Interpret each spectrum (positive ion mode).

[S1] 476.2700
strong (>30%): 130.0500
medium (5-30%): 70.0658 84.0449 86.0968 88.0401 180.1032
Low-mass fragments fit 130.0500 C5H8NO3+, 88.0401 C3H6NO2+, 86.0968 C5H12N+, 84.0449 C4H6NO+, 70.0658 C4H8N+. Often a marker: 84.0449 (glutamate or glutamine fragment); isomers are possible. No formula scored well. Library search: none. Retention 3.2 min.

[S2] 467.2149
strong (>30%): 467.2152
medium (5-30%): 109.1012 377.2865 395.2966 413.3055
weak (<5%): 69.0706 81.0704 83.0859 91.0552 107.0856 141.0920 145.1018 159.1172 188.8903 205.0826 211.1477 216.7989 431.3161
Ion formula C24H32N2NaO6+; adduct and structure open. Another ion of the same compound would help confirm this. Retention 3.4 min.

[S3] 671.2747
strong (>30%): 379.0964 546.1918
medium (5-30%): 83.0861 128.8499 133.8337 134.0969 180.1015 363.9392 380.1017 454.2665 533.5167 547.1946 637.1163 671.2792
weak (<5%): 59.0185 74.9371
Low-mass fragments fit 134.0969 C9H12N+, 83.0861 C6H11+. No formula scored well. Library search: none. Retention 3.5 min.

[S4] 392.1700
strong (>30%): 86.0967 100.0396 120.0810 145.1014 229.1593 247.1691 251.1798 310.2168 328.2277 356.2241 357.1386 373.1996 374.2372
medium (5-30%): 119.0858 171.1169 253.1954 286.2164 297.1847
Ion formula probably C20H26NO7+. A better scan would help confirm this. Retention 3.4 min.
Assigned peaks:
251.1798 = C19H23+
247.1691 = C16H23O2+
229.1593 = C16H21O+
171.1169 = C13H15+
145.1014 = C11H13+
120.0810 = C8H10N+
119.0858 = C9H11+
100.0396 = C4H6NO2+
86.0967 = C5H12N+

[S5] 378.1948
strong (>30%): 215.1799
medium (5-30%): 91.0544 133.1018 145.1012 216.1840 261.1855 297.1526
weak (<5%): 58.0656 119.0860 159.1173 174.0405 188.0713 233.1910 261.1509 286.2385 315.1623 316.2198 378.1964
Low-mass fragments fit 145.1012 C11H13+, 133.1018 C10H13+, 91.0544 C7H7+. Often a marker: 91.0544 (benzyl or tropylium); isomers are possible. Ranked ion formulas (unconfirmed): C17H32NO6S+ (score 0.22, explains 81%). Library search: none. Retention 3.3 min.

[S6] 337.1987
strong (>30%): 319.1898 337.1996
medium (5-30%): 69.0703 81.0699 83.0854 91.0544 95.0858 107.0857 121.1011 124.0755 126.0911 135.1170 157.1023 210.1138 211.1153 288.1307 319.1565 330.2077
Ion formula probably C17H30NaO5+. Retention 3.5 min.
Assigned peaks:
337.1996 = C17H30NaO5+ (precursor)
319.1898 = C17H28NaO4+ (H2O lost)
157.1023 = C12H13+
135.1170 = C10H15+
121.1011 = C9H13+
107.0857 = C8H11+
95.0858 = C7H11+
91.0544 = C7H7+
83.0854 = C6H11+
81.0699 = C6H9+
69.0703 = C5H9+

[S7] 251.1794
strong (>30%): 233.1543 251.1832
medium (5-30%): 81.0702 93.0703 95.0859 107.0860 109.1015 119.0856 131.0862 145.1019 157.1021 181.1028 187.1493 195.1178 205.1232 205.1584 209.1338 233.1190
Precursor loses C3H6 to 209.1338, C4H8 to 195.1178. Low-mass fragments fit 145.1019 C11H13+, 131.0862 C10H11+, 119.0856 C9H11+, 107.0860 C8H11+, 95.0859 C7H11+, 93.0703 C7H9+, 81.0702 C6H9+. No formula scored well. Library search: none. Retention 3.5 min.

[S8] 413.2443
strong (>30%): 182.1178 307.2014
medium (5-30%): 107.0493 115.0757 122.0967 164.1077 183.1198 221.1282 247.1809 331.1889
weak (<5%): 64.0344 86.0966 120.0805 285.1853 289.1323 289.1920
Ion formula probably C24H33N2O4+. Retention 3.1 min.
Assigned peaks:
307.2014 = C17H27N2O3+
289.1920 = C17H25N2O2+
285.1853 = C19H25O2+
247.1809 = C15H23N2O+
221.1282 = C12H17N2O2+
182.1178 = C10H16NO2+
164.1077 = C10H14NO+
122.0967 = C8H12N+
120.0805 = C8H10N+
115.0757 = C6H11O2+
107.0493 = C7H7O+
86.0966 = C5H12N+

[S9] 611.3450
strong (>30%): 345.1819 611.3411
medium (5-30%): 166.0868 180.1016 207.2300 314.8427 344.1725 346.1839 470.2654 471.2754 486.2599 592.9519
Ion C33H47N4O7+, likely [M+H]+ of C33H46N4O7; structure open. Retention 3.4 min.
Assigned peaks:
611.3411 = C33H47N4O7+ (precursor)
486.2599 = C26H36N3O6+
471.2754 = C28H39O6+
470.2654 = C26H36N3O5+
345.1819 = C19H25N2O4+
180.1016 = C10H14NO2+
166.0868 = C9H12NO2+
Possible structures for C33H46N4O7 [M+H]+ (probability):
9% CCC1C(C=C2NC(Cc3[nH]c(CC4NC(=O)C(C(C)O)=C4C)c(C)c3CCC(=O)O)=C(CCC(=O)O)C2C)NC(=O)C1C
7% CCC1C(CC2=NC(Cc3[nH]c(CC4NC(=O)C(CCO)=C4C)c(C)c3CCC(=O)O)C(CCC(=O)O)=C2C)NC(=O)C1C (in silico)
4% CCC1=C(C)C(Cc2[nH]c(Cc3[nH]c(CC4NC(=O)C(C)C4CCO)c(C)c3CCC(=O)O)c(CCC(=O)O)c2C)NC1=O (in silico)
80% not listed

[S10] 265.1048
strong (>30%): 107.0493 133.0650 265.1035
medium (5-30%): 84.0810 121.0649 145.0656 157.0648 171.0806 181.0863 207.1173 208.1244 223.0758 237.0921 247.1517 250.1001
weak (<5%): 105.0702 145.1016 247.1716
Ion formula probably C12H18NaO5+. Another ion of the same compound would help confirm this. Retention 3.2 min.
Assigned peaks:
265.1035 = C12H18NaO5+ (precursor)
181.0863 = C10H13O3+ (C2H5NaO2 lost)
171.0806 = C12H11O+ (H7NaO4 lost)
157.0648 = C11H9O+
145.1016 = C11H13+
145.0656 = C10H9O+
133.0650 = C9H9O+
121.0649 = C8H9O+
107.0493 = C7H7O+
105.0702 = C8H9+

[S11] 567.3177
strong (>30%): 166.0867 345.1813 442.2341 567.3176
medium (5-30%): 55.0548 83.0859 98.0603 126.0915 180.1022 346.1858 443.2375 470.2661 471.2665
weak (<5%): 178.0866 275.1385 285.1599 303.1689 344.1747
Low-mass fragments fit 126.0915 C7H12NO+, 98.0603 C5H8NO+, 83.0859 C6H11+, 55.0548 C4H7+. Ranked ion formulas (unconfirmed): C31H43N4O6+ (score 0.14, explains 94%). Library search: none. Retention 3.5 min.

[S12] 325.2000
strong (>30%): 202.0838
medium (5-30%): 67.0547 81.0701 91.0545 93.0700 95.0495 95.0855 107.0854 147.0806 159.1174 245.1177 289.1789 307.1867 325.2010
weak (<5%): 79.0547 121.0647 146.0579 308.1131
Ion formula probably C18H29O5+. A better scan would help confirm this. Retention 3.5 min.
Assigned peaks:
325.2010 = C18H29O5+ (precursor)
245.1177 = C15H17O3+ (C3H12O2 lost)
159.1174 = C12H15+
147.0806 = C10H11O+
121.0647 = C8H9O+
107.0854 = C8H11+
95.0855 = C7H11+
95.0495 = C6H7O+
93.0700 = C7H9+
91.0545 = C7H7+
81.0701 = C6H9+
79.0547 = C6H7+
67.0547 = C5H7+

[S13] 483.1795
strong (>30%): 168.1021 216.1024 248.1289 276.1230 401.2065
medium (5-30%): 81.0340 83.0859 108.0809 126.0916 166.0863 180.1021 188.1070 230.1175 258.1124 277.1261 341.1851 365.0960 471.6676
Low-mass fragments fit 126.0916 C7H12NO+, 108.0809 C7H10N+, 83.0859 C6H11+, 81.0340 C5H5O+. Ranked ion formulas (unconfirmed): C22H31N2O8S+ (score 0.40, explains 95%). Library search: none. Retention 3.4 min.

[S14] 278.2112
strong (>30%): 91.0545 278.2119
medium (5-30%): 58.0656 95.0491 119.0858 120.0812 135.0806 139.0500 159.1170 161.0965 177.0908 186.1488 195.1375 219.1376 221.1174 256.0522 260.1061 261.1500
Ion C17H28NO2+, likely [M]+ of C17H28NO2; structure open. Retention 3.1 min.
Assigned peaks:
278.2119 = C17H28NO2+ (precursor)
219.1376 = C14H19O2+ (C3H9N lost)
195.1375 = C12H19O2+ (C5H9N lost)
186.1488 = C10H20NO2+ (C7H8 lost)
177.0908 = C11H13O2+
161.0965 = C11H13O+
159.1170 = C12H15+
135.0806 = C9H11O+
120.0812 = C8H10N+
119.0858 = C9H11+
95.0491 = C6H7O+
91.0545 = C7H7+
58.0656 = C3H8N+
Possible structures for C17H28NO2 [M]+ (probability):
25% C[N+](C)(CCCCCCCC(=O)O)Cc1ccccc1 (in silico)
75% not listed

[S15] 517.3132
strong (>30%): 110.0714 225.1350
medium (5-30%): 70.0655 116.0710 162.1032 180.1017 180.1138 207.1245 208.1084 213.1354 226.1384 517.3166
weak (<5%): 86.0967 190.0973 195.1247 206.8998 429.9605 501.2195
Ion formula probably C28H46NaO7+. A better scan would help confirm this. Retention 3.3 min.

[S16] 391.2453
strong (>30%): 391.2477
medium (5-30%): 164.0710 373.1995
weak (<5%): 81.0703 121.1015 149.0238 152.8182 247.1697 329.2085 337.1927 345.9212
Ion formula probably C21H36NaO5+. A better scan would help confirm this. Retention 3.6 min.

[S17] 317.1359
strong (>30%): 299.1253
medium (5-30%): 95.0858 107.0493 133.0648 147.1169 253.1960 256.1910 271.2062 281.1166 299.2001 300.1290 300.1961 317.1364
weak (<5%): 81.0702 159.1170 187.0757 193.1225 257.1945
Ion formula probably C16H22NaO5+. A better scan would help confirm this. Retention 3.2 min.
Assigned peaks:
317.1364 = C16H22NaO5+ (precursor)
299.1253 = C16H20NaO4+ (H2O lost)
193.1225 = C12H17O2+
187.0757 = C12H11O2+
159.1170 = C12H15+
147.1169 = C11H15+
133.0648 = C9H9O+
107.0493 = C7H7O+
95.0858 = C7H11+
81.0702 = C6H9+

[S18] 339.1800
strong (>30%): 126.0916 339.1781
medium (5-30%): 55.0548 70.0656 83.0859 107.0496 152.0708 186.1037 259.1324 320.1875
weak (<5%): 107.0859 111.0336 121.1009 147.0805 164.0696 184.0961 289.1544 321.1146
Low-mass fragments fit 152.0708 C8H10NO2+, 126.0916 C7H12NO+, 121.1009 C9H13+, 107.0859 C8H11+, 107.0496 C7H7O+, 83.0859 C6H11+, 70.0656 C4H8N+, 55.0548 C4H7+. Often a marker: 70.0656 (proline immonium); isomers are possible. No formula scored well. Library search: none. Retention 3.2 min.

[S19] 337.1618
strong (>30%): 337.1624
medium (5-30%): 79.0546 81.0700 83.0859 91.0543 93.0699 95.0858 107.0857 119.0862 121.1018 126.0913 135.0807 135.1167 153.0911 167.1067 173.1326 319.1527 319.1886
Ion formula probably C16H26NaO6+. Retention 3.4 min.
Assigned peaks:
337.1624 = C16H26NaO6+ (precursor)
319.1527 = C16H24NaO5+ (H2O lost)
173.1326 = C13H17+
167.1067 = C10H15O2+
153.0911 = C9H13O2+
135.1167 = C10H15+
135.0807 = C9H11O+
121.1018 = C9H13+
119.0862 = C9H11+
107.0857 = C8H11+
95.0858 = C7H11+
93.0699 = C7H9+
91.0543 = C7H7+
83.0859 = C6H11+
81.0700 = C6H9+
79.0546 = C6H7+

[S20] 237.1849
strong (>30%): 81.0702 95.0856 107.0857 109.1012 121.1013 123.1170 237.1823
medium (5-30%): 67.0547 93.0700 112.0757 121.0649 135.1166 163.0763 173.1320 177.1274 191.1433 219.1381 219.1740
Precursor loses H2O to 219.1740, C2H6O to 191.1433. Low-mass fragments fit 135.1166 C10H15+, 123.1170 C9H15+, 121.1013 C9H13+, 121.0649 C8H9O+, 109.1012 C8H13+, 107.0857 C8H11+, 95.0856 C7H11+, 93.0700 C7H9+, 81.0702 C6H9+, 67.0547 C5H7+. No formula scored well. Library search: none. Retention 3.2 min.

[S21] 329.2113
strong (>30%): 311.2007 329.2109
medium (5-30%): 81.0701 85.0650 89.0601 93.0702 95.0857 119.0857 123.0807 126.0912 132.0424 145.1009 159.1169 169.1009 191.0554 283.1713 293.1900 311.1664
Precursor loses H2O to 311.2007, 2 H2O to 293.1900. Low-mass fragments fit 169.1009 C13H13+, 159.1169 C12H15+, 145.1009 C11H13+, 126.0912 C7H12NO+, 123.0807 C8H11O+, 119.0857 C9H11+, 95.0857 C7H11+, 93.0702 C7H9+, 89.0601 C4H9O2+, 85.0650 C5H9O+, 81.0701 C6H9+. Often a marker: 89.0601 (polyethylene glycol unit); isomers are possible. No formula scored well. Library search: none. Retention 3.1 min.

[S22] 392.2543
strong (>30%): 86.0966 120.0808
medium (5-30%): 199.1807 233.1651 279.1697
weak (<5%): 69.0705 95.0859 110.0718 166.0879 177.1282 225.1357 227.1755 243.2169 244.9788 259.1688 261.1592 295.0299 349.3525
[M+H]+ of C21H33N3O4; a weak lead is Leu-Leu-Phe, CC(C)CC(N)C(=O)NC(CC(C)C)C(=O)NC(Cc1ccccc1)C(=O)O or something close to it. Retention 3.3 min.
Assigned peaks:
279.1697 = C15H23N2O3+
233.1651 = C14H21N2O+
227.1755 = C12H23N2O2+
199.1807 = C11H23N2O+
120.0808 = C8H10N+
86.0966 = C5H12N+
Possible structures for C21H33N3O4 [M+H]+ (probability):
21% Leu-Leu-Phe, CC(C)CC(N)C(=O)NC(CC(C)C)C(=O)NC(Cc1ccccc1)C(=O)O
5% Ile-Leu-Phe, CCC(C)C(N)C(=O)NC(CC(C)C)C(=O)NC(Cc1ccccc1)C(=O)O
5% Leu-Ile-Phe, CCC(C)C(NC(=O)C(N)CC(C)C)C(=O)NC(Cc1ccccc1)C(=O)O
4% Ile-Ile-Phe, CCC(C)C(N)C(=O)NC(C(=O)NC(Cc1ccccc1)C(=O)O)C(C)CC
65% not listed

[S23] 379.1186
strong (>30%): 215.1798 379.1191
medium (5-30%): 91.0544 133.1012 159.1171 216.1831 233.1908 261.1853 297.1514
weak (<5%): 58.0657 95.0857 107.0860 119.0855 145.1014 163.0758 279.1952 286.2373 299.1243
Ion C17H24NaO6S+, likely [M+Na]+ of C17H24O6S; structure open. Another ion of the same compound would help confirm this. Retention 3.3 min.
Assigned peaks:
379.1191 = C17H24NaO6S+ (precursor)
215.1798 = C16H23+
163.0758 = C10H11O2+
159.1171 = C12H15+
133.1012 = C10H13+
119.0855 = C9H11+
107.0860 = C8H11+
91.0544 = C7H7+

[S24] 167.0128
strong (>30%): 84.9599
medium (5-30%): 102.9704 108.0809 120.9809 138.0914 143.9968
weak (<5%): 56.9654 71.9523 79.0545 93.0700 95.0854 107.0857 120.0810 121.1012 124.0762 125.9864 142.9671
Reads as inorganic or metal-containing ion. Retention 3.3 min.

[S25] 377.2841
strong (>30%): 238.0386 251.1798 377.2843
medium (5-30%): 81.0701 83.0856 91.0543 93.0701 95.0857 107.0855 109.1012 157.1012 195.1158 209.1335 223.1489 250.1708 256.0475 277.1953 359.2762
Ion formula C27H37O+; adduct and structure open. Retention 3.4 min.
Assigned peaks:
377.2843 = C27H37O+ (precursor)
277.1953 = C21H25+
251.1798 = C19H23+
223.1489 = C17H19+
209.1335 = C16H17+
157.1012 = C12H13+
109.1012 = C8H13+
107.0855 = C8H11+
95.0857 = C7H11+
93.0701 = C7H9+
91.0543 = C7H7+
83.0856 = C6H11+
81.0701 = C6H9+
Possible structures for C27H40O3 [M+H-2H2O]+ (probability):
37% Calcipotriol, C=C1C(=CC=C2CCCC3(C)C2CCC3C(C)C=CC(O)C2CC2)CC(O)CC1O
16% CC(C=CC(O)C1CC1)C1CCC2C3=CC=C4CC(O)CC(O)C4(C)C3CCC21C
47% not listed

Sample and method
Organism: Rattus norvegicus
Acquired on: Q Exactive
Preparation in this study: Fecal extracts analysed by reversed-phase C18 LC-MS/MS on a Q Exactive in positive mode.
Material: feces
Setting: normal light-dark cycle
Treatment: prebiotic diet
Title: ONR Primary - Rat - fecal
